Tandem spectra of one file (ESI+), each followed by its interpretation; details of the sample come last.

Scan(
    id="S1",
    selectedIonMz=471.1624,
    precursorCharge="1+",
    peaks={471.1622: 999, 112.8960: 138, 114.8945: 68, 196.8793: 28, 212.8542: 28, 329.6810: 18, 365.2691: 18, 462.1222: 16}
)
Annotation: Best ion formula, uncertain: C20H32KO10+. Another ion of the same compound would help confirm this. RT 19 s.

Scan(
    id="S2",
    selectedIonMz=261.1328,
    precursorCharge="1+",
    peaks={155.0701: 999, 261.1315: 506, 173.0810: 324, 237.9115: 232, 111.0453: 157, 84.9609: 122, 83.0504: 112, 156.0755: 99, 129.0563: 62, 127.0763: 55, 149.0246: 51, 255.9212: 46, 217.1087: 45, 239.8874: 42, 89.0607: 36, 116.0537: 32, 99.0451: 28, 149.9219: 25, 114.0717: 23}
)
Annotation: Probably not a sample metabolite as such: magnesium adduct ion, MgC12H19N3O2+. Estimated probability 0.65. RT 10 s.

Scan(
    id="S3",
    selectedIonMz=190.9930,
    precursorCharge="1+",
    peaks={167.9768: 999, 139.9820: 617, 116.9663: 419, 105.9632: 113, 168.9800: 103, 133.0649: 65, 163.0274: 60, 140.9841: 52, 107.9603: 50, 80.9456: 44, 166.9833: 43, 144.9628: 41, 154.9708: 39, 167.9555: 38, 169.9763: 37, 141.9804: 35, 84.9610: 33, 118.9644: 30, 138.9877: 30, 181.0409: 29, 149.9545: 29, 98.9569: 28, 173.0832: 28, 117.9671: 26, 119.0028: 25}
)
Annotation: Likely inorganic or metal-containing ion. Estimated probability 0.80. RT 14 s.

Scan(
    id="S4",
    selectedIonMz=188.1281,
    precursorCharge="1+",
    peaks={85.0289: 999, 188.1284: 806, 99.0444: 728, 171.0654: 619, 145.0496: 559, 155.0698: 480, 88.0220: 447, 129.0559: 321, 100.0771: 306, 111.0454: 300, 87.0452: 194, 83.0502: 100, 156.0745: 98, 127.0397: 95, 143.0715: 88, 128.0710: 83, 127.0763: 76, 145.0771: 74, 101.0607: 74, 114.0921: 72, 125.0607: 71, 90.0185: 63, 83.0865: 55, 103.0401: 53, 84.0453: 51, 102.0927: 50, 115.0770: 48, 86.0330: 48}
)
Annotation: Best ion formula, uncertain: C9H18NO3+. RT 18 s.

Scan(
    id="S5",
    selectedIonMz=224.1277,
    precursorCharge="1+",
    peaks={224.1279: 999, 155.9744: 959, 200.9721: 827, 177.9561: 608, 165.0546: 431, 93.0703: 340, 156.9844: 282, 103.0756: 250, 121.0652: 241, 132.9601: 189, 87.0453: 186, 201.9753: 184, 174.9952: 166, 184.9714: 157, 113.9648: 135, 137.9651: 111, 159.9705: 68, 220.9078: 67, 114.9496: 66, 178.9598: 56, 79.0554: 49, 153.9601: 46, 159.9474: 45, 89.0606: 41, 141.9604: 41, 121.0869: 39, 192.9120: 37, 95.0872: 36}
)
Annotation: Ion formula C12H18NO3+; adduct and structure open. This scan alone may not settle the call. Some main peaks are unassigned, so the spectrum may be mixed. RT 15 s.

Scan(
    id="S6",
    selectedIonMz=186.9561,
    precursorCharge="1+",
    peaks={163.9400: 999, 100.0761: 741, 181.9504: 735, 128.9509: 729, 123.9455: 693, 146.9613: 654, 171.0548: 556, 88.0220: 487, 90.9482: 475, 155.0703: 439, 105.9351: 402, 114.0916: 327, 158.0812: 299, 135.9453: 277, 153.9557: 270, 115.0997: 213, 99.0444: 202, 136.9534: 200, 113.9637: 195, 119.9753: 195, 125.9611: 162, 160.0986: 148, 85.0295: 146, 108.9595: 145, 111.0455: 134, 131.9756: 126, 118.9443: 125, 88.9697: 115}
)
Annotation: Likely inorganic or metal-containing ion. Estimated probability 0.65. RT 18 s.

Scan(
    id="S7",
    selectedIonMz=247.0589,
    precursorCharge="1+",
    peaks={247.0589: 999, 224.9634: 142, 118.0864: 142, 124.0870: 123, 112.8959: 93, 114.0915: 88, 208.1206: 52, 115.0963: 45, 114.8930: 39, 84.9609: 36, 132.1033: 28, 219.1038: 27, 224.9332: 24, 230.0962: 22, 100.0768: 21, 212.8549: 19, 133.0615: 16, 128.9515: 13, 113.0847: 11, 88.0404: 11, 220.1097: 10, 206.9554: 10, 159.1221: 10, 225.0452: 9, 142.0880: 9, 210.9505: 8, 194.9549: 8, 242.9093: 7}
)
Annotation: Fragments with one fitting formula: 124.0870 C6H10N3+, 118.0864 C5H12NO2+, 114.0915 C6H12NO+. RT 19 s.

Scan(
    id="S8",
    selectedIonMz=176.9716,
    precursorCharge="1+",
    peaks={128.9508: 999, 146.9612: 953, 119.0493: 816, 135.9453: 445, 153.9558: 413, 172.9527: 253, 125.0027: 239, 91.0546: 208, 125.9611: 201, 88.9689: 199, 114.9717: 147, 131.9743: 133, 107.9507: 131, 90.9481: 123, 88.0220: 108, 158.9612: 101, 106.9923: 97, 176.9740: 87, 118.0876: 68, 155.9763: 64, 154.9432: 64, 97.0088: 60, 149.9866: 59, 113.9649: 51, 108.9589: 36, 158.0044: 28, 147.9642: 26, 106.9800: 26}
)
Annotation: Likely inorganic or metal-containing ion. Estimated probability 0.80. RT 13 s.

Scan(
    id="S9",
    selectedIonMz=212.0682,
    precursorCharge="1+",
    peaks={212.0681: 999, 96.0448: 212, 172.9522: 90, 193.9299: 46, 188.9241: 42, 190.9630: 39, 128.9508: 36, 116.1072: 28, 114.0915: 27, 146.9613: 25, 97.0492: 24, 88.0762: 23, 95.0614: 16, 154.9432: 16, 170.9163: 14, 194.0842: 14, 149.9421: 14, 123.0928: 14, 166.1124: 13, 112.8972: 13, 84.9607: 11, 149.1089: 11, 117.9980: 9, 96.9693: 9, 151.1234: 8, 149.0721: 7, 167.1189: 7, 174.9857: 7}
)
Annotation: Ion formula C8H15KNO3+; adduct and structure open. Another ion of the same compound would help confirm this. RT 19 s.

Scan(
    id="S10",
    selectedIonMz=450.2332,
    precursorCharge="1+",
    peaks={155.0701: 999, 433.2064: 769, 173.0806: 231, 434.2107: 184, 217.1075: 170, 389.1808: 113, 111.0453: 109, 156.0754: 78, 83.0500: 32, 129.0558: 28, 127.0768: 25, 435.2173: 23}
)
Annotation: [M+NH4]+ of C20H32O10, probably 1,4,7,14,17,20-hexaoxacyclohexacosane-8,13,21,26-tetrone, O=C1CCCCC(=O)OCCOCCOC(=O)CCCCC(=O)OCCOCCO1. Estimated probability 0.74. RT 10 s.
Annotated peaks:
  m/z 433.2064 C20H33O10+ (NH3 lost)
  m/z 389.1808 C18H29O9+ (C2H7NO lost)
  m/z 217.1075 C10H17O5+
  m/z 173.0806 C8H13O4+
Structure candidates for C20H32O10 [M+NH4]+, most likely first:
  74% 1,4,7,14,17,20-hexaoxacyclohexacosane-8,13,21,26-tetrone, O=C1CCCCC(=O)OCCOCCOC(=O)CCCCC(=O)OCCOCCO1
  26% other

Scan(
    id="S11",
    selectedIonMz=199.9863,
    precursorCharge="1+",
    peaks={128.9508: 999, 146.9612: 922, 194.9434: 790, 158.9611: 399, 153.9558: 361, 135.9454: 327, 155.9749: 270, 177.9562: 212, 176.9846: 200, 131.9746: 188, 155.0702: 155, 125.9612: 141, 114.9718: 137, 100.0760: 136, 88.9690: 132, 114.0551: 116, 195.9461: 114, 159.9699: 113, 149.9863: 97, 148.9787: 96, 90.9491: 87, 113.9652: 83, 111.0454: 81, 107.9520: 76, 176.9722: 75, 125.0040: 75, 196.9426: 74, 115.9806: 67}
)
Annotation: Likely inorganic or metal-containing ion. Estimated probability 0.80. RT 13 s.

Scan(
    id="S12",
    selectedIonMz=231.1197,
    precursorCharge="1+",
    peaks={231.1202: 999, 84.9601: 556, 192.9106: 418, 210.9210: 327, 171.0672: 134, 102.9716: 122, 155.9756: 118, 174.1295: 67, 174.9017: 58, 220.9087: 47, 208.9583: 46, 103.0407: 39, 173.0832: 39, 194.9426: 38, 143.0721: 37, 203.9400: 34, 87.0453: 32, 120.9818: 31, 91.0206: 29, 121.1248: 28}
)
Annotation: Best ion formula, uncertain: C9H20NaO5+. This scan alone may not settle the call. Some main peaks are unassigned, so the spectrum may be mixed. RT 11 s.

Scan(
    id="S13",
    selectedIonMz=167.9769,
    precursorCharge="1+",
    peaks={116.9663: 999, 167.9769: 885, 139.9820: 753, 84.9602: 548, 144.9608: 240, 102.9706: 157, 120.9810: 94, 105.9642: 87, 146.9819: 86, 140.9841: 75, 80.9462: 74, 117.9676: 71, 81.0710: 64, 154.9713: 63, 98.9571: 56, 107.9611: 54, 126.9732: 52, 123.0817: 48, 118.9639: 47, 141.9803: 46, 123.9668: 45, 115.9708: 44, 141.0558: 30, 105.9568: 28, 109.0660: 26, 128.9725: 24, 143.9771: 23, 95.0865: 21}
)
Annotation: Likely inorganic or metal-containing ion. Estimated probability 0.80. RT 15 s.

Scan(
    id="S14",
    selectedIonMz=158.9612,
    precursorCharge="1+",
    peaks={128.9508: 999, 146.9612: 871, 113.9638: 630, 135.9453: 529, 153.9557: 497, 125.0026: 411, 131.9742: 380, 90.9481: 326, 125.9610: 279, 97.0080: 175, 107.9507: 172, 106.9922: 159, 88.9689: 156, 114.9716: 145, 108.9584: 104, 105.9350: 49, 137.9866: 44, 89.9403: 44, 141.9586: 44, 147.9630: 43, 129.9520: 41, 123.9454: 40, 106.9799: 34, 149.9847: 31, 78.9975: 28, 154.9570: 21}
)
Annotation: Likely inorganic or metal-containing ion. Estimated probability 0.80. RT 17 s.

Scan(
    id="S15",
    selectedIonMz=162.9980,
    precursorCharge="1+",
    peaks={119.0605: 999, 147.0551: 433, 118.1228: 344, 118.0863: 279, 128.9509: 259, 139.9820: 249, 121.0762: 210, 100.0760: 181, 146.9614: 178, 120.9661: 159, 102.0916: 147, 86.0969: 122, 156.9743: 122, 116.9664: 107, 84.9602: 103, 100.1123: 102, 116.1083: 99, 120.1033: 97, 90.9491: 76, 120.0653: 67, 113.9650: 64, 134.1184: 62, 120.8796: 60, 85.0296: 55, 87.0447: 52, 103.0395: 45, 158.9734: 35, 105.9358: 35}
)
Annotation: Likely inorganic or metal-containing ion. This scan alone may not settle the call. Estimated probability 0.77. RT 18 s.

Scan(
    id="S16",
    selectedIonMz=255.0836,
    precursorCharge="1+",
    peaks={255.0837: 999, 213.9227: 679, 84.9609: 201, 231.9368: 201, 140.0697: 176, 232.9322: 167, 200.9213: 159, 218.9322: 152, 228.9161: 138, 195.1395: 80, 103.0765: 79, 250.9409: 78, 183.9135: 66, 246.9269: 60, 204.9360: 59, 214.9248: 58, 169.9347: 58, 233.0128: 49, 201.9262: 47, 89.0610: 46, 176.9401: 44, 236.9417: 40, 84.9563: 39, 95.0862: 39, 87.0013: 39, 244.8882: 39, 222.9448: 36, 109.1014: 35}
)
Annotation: Best ion formula, uncertain: C10H16NaO6+. Another ion of the same compound would help confirm this. Some main peaks are unassigned, so the spectrum may be mixed. RT 15 s.

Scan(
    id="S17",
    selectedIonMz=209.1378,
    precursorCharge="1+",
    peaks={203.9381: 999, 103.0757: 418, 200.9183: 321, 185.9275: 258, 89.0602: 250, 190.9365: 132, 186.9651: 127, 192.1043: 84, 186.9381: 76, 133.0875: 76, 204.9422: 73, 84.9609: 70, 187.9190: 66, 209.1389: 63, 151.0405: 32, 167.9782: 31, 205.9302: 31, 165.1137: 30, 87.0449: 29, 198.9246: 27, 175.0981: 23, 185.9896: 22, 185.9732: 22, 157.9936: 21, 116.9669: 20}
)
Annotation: Ion formula C9H21O5+; adduct and structure open. Some main peaks are unassigned, so the spectrum may be mixed. RT 14 s.

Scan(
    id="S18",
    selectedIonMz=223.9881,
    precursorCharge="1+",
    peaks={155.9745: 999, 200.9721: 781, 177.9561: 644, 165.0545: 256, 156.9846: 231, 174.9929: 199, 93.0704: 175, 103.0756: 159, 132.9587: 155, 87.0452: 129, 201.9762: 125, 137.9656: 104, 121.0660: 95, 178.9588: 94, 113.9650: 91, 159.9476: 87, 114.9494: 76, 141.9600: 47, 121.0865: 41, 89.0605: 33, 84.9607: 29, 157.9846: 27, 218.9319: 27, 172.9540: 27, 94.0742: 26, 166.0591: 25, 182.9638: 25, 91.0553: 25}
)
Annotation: Likely inorganic or metal-containing ion. Estimated probability 0.80. RT 13 s.

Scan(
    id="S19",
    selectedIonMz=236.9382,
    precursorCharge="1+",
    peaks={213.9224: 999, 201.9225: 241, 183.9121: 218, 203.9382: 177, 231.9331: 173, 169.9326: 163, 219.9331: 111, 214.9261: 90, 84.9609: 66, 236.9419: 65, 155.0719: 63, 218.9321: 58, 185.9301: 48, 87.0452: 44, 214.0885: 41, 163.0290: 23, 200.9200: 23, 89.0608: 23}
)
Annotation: Likely inorganic or metal-containing ion. Estimated probability 0.80. RT 13 s.

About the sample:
Sample origin: Homo sapiens
Instrument: Q Exactive
Preparation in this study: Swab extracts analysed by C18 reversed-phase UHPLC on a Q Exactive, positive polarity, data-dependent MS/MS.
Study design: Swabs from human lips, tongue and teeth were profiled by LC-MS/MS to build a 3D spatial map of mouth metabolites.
Method: C18 RP-UHPLC, Q Exactive, positive mode
Material: mouth swab
Dataset: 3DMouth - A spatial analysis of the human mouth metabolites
